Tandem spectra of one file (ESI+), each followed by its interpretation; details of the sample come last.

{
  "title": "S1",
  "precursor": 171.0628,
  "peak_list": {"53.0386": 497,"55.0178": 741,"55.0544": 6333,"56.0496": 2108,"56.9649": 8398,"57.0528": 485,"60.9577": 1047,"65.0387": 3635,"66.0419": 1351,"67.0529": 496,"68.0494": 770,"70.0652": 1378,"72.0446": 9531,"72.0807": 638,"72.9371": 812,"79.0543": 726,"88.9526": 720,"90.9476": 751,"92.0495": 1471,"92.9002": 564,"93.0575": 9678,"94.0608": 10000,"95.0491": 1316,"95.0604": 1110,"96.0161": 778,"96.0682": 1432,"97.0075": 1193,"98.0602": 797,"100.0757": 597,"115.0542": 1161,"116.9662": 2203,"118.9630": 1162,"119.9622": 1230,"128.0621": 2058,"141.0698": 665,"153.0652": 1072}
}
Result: Small ions: 98.0602 C5H8NO+, 95.0604 C5H7N2+, 92.0495 C6H6N+, 68.0494 C4H6N+, 55.0544 C4H7+. Formula: undetermined. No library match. Energy setting: 60.

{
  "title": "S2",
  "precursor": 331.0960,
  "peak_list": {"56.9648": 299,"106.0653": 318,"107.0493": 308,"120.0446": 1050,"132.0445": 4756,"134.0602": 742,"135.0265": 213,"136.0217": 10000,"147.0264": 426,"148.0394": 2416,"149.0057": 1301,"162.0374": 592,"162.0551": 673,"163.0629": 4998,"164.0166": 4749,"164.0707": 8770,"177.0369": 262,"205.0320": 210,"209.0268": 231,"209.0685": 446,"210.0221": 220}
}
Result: Assigned ions: 164.0707 C9H10NO2+, 164.0166 C8H6NOS+, 136.0217 C7H6NS+, 132.0445 C8H6NO+. Ion formula probably C13H19N2O6S+. Energy setting: 60.

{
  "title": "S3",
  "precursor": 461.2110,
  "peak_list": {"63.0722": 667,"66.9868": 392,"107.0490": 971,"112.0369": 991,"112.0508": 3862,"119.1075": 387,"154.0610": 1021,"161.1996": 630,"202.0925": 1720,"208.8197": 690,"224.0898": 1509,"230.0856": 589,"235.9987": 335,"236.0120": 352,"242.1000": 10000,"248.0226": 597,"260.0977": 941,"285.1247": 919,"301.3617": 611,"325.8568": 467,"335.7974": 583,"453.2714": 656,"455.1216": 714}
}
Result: Composition C18H34N2NaO10+; not identified further. A better scan would help confirm this. Energy setting: 50.

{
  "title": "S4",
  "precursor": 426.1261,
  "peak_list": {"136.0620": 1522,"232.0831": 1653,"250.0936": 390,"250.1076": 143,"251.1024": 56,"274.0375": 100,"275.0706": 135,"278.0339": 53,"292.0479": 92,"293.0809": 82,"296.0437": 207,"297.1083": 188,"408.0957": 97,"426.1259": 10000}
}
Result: Neutral losses: C6H8O6 to 250.0936. Main product ions: 297.1083 C13H17N2O6+, 250.1076 C13H16NO4+, 250.0936 C10H12N5O3+, 232.0831 C10H10N5O2+, 136.0620 C5H6N5+. Ion formula probably C16H20N5O9+. Energy setting: 15.
Candidates for C16H19N5O9 [M+H]+, with the chance of each: Aureonuclemycin, Nc1ncnc2c1ncn2C1OC2CC3OC(C(=O)O)C(O)C(O)C3(O)OC2C1O 0.07 | Nc1ncnc2c1ncn2C1OC(COC2OC(C(=O)O)C(O)C(O)C2O)=CC1O (in silico) 0.03 | none of these 0.90

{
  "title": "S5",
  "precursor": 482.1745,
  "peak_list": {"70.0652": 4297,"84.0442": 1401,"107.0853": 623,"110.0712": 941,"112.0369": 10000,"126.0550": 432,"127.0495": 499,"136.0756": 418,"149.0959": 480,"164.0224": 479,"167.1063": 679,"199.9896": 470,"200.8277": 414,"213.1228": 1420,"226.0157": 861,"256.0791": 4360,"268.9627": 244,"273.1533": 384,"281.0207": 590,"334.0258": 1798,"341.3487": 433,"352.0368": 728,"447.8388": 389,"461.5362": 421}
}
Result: Small ions: 110.0712 C5H8N3+, 107.0853 C8H11+, 84.0442 C4H6NO+, 70.0652 C4H8N+. Commonly read as 70.0652 (proline immonium), though other structures fit. Formula: undetermined. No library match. Energy setting: 50.

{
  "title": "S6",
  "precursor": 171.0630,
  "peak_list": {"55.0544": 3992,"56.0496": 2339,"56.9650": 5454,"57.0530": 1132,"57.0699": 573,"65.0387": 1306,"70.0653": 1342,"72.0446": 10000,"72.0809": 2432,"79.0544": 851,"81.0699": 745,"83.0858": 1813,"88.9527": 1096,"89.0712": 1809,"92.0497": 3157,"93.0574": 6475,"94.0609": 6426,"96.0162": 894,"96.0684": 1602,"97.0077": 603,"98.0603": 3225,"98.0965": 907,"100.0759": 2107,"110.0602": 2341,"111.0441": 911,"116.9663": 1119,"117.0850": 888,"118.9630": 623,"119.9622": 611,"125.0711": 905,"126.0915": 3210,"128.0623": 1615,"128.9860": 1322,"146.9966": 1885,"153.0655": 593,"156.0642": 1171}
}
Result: Small ions: 125.0711 C6H9N2O+, 98.0603 C5H8NO+, 92.0497 C6H6N+, 89.0712 C3H9N2O+, 55.0544 C4H7+. Formula: undetermined. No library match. Energy setting: 40.

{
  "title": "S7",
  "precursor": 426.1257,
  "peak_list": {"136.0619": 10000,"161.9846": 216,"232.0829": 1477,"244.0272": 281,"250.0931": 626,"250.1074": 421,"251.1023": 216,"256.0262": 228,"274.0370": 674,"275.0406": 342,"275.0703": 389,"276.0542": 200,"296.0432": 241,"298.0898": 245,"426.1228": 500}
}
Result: Main product ions: 250.1074 C13H16NO4+, 136.0619 C5H6N5+. Ion formula probably C16H20N5O9+. Energy setting: 30.
Candidates for C16H19N5O9 [M+H]+, with the chance of each: Aureonuclemycin, Nc1ncnc2c1ncn2C1OC2CC3OC(C(=O)O)C(O)C(O)C3(O)OC2C1O 0.07 | Nc1ncnc2c1ncn2C1OC(COC2OC(C(=O)O)C(O)C(O)C2O)=CC1O (in silico) 0.03 | none of these 0.90

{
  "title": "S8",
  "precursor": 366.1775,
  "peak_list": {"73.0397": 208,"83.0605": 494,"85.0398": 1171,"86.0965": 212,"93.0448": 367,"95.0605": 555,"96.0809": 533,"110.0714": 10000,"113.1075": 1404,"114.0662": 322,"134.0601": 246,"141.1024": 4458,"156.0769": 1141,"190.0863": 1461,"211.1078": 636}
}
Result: Likely formula C16H23N5O5 ([M+H]+, ion C16H24N5O5+). Class: Carboxylic acids and derivatives. Energy setting: 50.

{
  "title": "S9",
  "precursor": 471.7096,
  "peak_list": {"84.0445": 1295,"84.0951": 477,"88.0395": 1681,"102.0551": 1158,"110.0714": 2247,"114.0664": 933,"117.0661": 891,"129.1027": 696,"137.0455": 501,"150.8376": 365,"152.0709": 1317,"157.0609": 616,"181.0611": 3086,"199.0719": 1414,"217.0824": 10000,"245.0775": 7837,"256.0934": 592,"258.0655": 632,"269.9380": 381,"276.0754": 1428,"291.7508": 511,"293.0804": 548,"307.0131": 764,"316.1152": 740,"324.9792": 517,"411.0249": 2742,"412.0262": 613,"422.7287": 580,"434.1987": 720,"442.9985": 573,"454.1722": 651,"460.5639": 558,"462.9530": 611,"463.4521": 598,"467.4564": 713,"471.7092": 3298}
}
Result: Small ions: 152.0709 C8H10NO2+, 110.0714 C5H8N3+, 102.0551 C4H8NO2+, 88.0395 C3H6NO2+, 84.0445 C4H6NO+. Commonly read as 110.0714 (histidine immonium), though other structures fit. Formula: undetermined. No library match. Energy setting: 25.

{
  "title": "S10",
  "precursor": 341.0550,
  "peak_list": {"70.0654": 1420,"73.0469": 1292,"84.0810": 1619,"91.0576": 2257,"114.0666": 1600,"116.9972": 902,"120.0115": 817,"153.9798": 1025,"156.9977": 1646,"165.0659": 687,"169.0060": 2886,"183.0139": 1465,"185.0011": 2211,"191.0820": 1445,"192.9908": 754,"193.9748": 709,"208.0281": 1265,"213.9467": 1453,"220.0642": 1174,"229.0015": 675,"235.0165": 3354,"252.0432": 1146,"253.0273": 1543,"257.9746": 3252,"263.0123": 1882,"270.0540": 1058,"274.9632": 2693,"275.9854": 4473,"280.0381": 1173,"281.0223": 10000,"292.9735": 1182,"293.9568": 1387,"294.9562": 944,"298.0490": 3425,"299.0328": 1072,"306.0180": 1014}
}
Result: Neutral losses: H2O + NH3 to 306.0180, HNCO to 298.0490. Small ions: 114.0666 C4H8N3O+, 84.0810 C5H10N+, 70.0654 C4H8N+. Commonly read as 84.0810 (lysine or pipecolate immonium), though other structures fit. Formula: undetermined. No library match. Energy setting: 40.

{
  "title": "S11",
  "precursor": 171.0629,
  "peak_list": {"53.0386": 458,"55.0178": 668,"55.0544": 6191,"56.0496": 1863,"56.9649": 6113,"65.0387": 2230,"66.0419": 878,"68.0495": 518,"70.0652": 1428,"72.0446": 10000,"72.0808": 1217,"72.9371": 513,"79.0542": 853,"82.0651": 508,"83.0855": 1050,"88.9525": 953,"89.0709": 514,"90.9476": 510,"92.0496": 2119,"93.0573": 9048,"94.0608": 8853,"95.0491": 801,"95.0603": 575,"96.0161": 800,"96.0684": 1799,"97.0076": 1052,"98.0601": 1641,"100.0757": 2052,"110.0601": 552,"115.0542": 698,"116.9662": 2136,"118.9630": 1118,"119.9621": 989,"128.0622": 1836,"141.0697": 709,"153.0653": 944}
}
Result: Small ions: 98.0601 C5H8NO+, 95.0603 C5H7N2+, 92.0496 C6H6N+, 68.0495 C4H6N+, 55.0544 C4H7+. Formula: undetermined. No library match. Energy setting: 50.

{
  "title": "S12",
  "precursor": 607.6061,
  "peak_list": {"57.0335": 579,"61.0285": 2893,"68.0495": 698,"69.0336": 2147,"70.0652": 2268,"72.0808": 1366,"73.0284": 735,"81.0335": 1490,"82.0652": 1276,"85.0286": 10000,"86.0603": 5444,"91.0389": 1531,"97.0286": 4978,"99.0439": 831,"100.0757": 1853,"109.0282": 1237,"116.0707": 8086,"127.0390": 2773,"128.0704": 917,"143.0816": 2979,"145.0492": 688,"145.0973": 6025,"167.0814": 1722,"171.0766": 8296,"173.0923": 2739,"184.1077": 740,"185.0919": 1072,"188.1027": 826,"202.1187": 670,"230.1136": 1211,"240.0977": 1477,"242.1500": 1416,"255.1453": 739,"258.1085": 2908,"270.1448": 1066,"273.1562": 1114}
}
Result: Small ions: 171.0766 C7H11N2O3+, 145.0973 C6H13N2O2+, 116.0707 C5H10NO2+, 86.0603 C4H8NO+, 85.0286 C4H5O2+. Formula: undetermined. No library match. Energy setting: 50.

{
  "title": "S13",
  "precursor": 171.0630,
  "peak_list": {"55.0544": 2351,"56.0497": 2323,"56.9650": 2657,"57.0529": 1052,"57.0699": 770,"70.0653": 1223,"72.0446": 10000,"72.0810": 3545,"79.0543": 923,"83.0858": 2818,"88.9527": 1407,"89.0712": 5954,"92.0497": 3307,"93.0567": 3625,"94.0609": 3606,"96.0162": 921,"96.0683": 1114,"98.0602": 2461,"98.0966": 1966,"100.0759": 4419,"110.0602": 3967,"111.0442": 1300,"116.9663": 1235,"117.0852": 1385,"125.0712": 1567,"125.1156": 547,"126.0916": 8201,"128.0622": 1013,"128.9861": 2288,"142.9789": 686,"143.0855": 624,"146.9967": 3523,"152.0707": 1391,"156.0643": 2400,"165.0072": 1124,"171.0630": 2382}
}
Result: Small ions: 125.0712 C6H9N2O+, 98.0602 C5H8NO+, 92.0497 C6H6N+, 89.0712 C3H9N2O+, 55.0544 C4H7+. Formula: undetermined. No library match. Energy setting: 30.

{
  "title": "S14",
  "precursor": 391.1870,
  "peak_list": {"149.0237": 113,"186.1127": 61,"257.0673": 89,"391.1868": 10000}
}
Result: Assigned ions: 186.1127 C9H16NO3+, 149.0237 C8H5O3+. Ion formula probably C20H27N2O6+. Energy setting: 25.

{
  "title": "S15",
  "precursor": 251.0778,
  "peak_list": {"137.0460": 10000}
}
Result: Ion formula probably C10H11N4O4+. Energy setting: 30.

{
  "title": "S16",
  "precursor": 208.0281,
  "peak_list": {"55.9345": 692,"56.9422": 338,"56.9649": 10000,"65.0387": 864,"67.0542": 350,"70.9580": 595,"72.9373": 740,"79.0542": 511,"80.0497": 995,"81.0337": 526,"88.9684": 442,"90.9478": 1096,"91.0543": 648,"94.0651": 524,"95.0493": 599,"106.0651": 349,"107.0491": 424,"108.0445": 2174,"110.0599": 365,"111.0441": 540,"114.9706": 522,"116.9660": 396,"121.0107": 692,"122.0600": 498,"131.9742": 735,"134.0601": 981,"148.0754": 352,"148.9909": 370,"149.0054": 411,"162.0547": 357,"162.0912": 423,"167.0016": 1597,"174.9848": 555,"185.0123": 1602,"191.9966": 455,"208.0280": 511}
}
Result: Small ions: 111.0441 C6H7O2+, 91.0543 C7H7+, 81.0337 C5H5O+, 80.0497 C5H6N+, 65.0387 C5H5+. Formula: undetermined. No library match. Energy setting: 60.

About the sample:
Source given for the study: Homo sapiens
Project: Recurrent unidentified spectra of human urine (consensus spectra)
